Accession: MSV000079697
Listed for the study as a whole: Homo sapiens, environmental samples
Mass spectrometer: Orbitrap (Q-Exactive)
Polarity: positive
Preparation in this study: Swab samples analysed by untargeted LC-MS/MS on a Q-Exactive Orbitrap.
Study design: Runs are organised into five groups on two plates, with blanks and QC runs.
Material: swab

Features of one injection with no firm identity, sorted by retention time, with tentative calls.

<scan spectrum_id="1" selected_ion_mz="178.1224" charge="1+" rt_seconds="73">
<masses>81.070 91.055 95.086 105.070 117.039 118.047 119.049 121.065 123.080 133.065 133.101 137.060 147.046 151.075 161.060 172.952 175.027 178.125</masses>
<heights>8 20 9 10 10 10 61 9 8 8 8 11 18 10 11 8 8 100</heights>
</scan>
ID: Precursor loses CH3NO to 133.101, C2H7N to 133.065, C3H9N to 119.049. Low-mass fragments fit 133.101 C10H13+, 121.065 C8H9O+, 105.070 C8H9+, 95.086 C7H11+, 91.055 C7H7+, 81.070 C6H9+. Often a marker: 91.055 (benzyl or tropylium); isomers are possible.

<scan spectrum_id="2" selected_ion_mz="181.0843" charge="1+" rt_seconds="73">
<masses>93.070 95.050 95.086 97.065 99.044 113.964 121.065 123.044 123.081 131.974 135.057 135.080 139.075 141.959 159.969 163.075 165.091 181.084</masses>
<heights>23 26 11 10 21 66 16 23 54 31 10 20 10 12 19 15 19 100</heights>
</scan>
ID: Tentative composition C8H14NaO3+. This spectrum alone may not be enough to confirm it.

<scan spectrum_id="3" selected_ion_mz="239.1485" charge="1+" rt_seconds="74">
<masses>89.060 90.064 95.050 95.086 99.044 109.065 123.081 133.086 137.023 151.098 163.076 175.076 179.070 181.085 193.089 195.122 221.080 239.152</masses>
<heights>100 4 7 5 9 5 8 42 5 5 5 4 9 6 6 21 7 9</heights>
<assignment>"C4H9O2+" "" "" "C7H11+" "C5H7O2+" "C7H9O+" "" "C6H13O3+" "" "" "" "" "" "" "" "C8H19O5+" "" ""</assignment>
</scan>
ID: [M+H]+ of C10H22O6; a weak lead is pentaethylene glycol, OCCOCCOCCOCCOCCO or something close to it.
Chance of each structure for C10H22O6 [M+H]+: pentaethylene glycol, OCCOCCOCCOCCOCCO (43%) | not listed (57%)

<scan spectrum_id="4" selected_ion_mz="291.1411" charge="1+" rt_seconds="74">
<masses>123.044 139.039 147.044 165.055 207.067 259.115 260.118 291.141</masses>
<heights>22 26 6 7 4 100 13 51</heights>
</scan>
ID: Precursor loses CH4O to 259.115. Low-mass fragments fit 123.044 C7H7O2+. Candidate ion formulas, none certain: C11H24NaO7+ 0.42; C17H23O2S+ 0.08.

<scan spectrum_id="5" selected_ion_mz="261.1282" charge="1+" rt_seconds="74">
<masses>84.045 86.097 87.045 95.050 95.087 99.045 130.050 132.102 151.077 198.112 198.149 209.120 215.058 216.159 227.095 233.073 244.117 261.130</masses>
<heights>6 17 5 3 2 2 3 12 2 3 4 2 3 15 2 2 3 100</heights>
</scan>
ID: Low-mass fragments fit 132.102 C6H14NO2+, 130.050 C5H8NO3+, 95.050 C6H7O+, 87.045 C4H7O2+, 86.097 C5H12N+, 84.045 C4H6NO+. Often a marker: 86.097 (leucine or isoleucine immonium), 84.045 (glutamate or glutamine fragment); isomers are possible.

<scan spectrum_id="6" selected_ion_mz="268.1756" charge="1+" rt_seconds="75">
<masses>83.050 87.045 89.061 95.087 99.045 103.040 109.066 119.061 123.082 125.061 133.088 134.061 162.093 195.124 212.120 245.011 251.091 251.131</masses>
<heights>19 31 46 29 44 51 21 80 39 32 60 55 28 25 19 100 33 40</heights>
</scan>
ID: Tentative composition C11H26NO6+. This scan alone may not settle the call.

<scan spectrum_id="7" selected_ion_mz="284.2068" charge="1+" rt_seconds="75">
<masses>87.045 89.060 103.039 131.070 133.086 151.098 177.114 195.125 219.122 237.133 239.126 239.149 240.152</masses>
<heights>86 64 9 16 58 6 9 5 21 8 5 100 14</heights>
<assignment>"C4H7O2+" "C4H9O2+" "C4H7O3+" "C6H11O3+" "C6H13O3+" "" "" "" "" "" "" "C10H23O6+" ""</assignment>
</scan>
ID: Tentative composition C12H30NO6+.
Chance of each structure for C12H26O6 [M+NH4]+: 3,6,9,12,15-Pentaoxaheptadecan-1-ol, CCOCCOCCOCCOCCOCCO (18%) | CCOC(COCCOCCOCCO)OCC (in silico) (3%) | not listed (79%)

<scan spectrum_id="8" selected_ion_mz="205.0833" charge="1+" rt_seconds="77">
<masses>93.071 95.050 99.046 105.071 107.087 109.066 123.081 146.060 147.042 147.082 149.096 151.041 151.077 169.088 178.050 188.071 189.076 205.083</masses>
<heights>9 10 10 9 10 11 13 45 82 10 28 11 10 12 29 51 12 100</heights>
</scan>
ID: Tentative composition C10H14NaO3+. This scan alone may not settle the call.

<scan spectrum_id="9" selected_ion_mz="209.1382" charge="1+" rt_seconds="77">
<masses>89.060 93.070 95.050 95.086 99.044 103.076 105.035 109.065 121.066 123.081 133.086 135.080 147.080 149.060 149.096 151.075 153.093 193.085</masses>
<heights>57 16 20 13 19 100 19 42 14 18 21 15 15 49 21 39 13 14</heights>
<assignment>"C4H9O2+" "C7H9+" "C6H7O+" "C7H11+" "C5H7O2+" "C5H11O2+" "" "C7H9O+" "" "" "C6H13O3+" "" "" "" "" "" "" ""</assignment>
</scan>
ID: [M+H]+ of C9H20O5; best candidate, uncertain: COCCOCCOCCOCCO.
Chance of each structure for C9H20O5 [M+H]+: COCCOCCOCCOCCO (54%) | not listed (46%)

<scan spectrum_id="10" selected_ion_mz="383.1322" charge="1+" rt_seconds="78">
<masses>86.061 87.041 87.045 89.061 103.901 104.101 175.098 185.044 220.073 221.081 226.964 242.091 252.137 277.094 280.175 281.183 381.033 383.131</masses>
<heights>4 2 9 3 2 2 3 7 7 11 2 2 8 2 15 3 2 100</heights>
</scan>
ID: Tentative composition C16H24NaO9+. This scan alone may not settle the call.

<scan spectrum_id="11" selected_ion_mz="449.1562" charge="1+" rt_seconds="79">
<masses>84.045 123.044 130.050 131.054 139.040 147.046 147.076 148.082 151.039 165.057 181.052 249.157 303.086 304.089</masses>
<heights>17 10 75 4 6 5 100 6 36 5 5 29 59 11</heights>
<assignment>"C4H6NO+" "C7H7O2+" "C5H8NO3+" "" "" "" "C5H11N2O3+" "" "C8H7O3+" "" "" "" "C16H15O6+" ""</assignment>
</scan>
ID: Ion C21H25N2O9+, likely [M+H]+ of C21H24N2O9; structure open.
Chance of each structure for C21H24N2O9 [M+H]+: NC(=O)CCC(NCc1c(O)cc(O)c2c1OC(c1ccc(O)c(O)c1)C(O)C2)C(=O)O (in silico) (15%) | not listed (85%)

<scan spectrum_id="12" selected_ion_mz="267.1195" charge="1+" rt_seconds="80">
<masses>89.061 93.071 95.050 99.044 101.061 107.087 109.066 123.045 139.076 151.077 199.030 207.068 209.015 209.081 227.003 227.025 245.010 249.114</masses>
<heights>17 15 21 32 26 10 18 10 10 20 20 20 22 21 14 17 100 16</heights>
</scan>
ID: Low-mass fragments fit 99.044 C5H7O2+.

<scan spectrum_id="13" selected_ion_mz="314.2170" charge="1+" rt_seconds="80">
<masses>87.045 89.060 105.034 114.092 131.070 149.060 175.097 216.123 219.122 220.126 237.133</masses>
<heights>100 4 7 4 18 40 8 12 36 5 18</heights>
<assignment>"C4H7O2+" "C4H9O2+" "C7H5O+" "C6H12NO+" "C6H11O3+" "C9H9O2+" "" "C10H18NO4+" "C10H19O5+" "" "C10H21O6+"</assignment>
</scan>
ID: Tentative composition C13H32NO7+. This ion alone may not settle the call.

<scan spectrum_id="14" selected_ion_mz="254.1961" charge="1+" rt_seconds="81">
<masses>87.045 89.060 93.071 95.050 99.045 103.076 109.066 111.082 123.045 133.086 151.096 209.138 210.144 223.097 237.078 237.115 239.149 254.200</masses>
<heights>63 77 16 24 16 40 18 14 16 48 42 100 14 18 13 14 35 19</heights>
<assignment>"C4H7O2+" "C4H9O2+" "" "C6H7O+" "" "C5H11O2+" "" "" "" "C6H13O3+" "C6H15O4+" "C9H21O5+" "" "" "" "" "" ""</assignment>
</scan>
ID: Ion C11H28NO5+, likely [M+NH4]+ of C11H24O5; structure open.

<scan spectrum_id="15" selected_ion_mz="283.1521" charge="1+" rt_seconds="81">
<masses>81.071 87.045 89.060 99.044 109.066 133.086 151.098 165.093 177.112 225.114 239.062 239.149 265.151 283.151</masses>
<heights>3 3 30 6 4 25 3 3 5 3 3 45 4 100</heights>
<assignment>"" "" "C4H9O2+" "C5H7O2+" "" "C6H13O3+" "" "" "C8H17O4+" "" "" "" "" "C13H24NaO5+ precursor"</assignment>
</scan>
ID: Tentative composition C13H24NaO5+. This scan alone may not settle the call.
